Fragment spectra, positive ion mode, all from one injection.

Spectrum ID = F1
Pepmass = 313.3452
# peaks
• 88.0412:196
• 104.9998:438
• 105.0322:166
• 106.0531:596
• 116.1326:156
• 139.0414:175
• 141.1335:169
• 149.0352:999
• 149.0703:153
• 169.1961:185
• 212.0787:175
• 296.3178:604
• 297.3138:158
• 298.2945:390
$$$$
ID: Mass differences fit NH3 to 296.3178. tR 305 s.

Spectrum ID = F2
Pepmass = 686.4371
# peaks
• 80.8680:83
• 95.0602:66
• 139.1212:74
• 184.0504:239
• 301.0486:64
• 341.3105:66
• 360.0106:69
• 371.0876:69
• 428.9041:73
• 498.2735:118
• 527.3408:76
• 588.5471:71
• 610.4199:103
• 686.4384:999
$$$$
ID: Low-mass fragments fit 95.0602 C5H7N2+. tR 452 s.

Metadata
Organism or sample type: Homo sapiens
Acquired on: maXis
Study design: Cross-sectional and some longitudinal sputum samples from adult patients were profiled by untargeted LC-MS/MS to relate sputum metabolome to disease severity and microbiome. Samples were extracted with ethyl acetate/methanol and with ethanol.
Preparation in this study: Sputum thawed, extracted with ethyl acetate/methanol or ethanol, diluted in methanol with ampicillin standard; UPLC Kinetex C18 column, 0.1% formic acid water/acetonitrile gradient, Bruker maXis impact qTOF.
Method: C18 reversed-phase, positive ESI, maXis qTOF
Material: sputum
Title: Cross Sectional CF Sputum Samples
Accession: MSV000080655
